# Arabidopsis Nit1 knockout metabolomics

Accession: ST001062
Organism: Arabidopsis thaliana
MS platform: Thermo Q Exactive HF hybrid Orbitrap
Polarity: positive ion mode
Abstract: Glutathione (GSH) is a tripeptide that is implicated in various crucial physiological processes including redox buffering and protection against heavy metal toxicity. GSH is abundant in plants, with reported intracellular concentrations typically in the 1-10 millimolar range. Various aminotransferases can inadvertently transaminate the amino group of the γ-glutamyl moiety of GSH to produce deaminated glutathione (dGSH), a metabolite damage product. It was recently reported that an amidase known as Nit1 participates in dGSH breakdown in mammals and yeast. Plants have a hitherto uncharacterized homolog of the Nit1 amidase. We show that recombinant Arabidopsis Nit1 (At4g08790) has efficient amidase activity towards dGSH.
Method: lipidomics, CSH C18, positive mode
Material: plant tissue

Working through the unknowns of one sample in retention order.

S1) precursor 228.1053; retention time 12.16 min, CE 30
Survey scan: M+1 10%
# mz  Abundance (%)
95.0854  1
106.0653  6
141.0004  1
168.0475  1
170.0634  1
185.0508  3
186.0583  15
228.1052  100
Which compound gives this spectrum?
Losses from the precursor: C3H6 to 186.0583. Tentative formulas, best first: C11H18NO2S+, score 0.89. Top candidate: [M+H]+ of C11H17NO2S. Under C11H18NO2S+: main product ions: 186.0583 C8H12NO2S+, 170.0634 C8H12NOS+, 168.0475 C8H10NOS+, 141.0004 C6H5O2S+, 106.0653 C7H8N+. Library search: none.

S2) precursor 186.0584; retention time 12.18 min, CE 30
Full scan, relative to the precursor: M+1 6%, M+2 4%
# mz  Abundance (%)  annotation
93.0575  1  C6H7N+•
106.0652  6  C7H8N+ loss of CH4O2S
168.0477  2  C8H10NOS+ loss of H2O
186.0582  100  C8H12NO2S+ precursor
Best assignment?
Ion formula probably C8H12NO2S+. The call may need more than this one scan.

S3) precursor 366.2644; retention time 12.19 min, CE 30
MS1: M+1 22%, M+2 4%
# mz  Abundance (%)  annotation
88.1122  100  C5H14N+
Which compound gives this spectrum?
Composition C21H36NO4+; not identified further. A better scan would help confirm this.

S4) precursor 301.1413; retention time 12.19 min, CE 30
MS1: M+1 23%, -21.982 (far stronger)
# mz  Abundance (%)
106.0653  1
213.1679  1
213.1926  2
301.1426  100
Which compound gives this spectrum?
Composition C16H22NaO4+; not identified further. Another ion of the same compound would help confirm this.

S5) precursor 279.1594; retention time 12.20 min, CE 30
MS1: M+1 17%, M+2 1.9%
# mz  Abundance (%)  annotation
149.0235  100  C8H5O3+
205.0862  2
Identity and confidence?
Tentatively Dibutyl phthalate, CCCCOC(=O)c1ccccc1C(=O)OCCCC or a related isomer (C16H22O4, [M+H]+). Likely class: Benzene and substituted derivatives.
Chance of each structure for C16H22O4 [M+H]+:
Dibutyl phthalate, CCCCOC(=O)c1ccccc1C(=O)OCCCC: 0.44
Diisobutyl phthalate, CC(C)COC(=O)c1ccccc1C(=O)OCC(C)C: 0.05
Octyl hydrogen phthalate, CCCCCCCCOC(=O)c1ccccc1C(=O)O: 0.05
something else: 0.46

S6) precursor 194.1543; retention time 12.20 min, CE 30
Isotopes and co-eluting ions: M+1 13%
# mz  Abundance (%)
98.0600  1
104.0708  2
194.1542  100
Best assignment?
Ion formula probably C12H20NO+.

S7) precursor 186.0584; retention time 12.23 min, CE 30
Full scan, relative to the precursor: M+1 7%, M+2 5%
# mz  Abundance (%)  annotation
93.0572  1  C6H7N+•
106.0653  6  C7H8N+ loss of CH4O2S
168.0477  2  C8H10NOS+ loss of H2O
186.0583  100  C8H12NO2S+ precursor
Best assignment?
Ion formula probably C8H12NO2S+. The call may need more than this one scan.

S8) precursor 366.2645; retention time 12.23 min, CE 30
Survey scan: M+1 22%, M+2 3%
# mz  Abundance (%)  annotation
88.1122  100  C5H14N+
What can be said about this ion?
Composition C21H36NO4+; not identified further. A better scan would help confirm this.
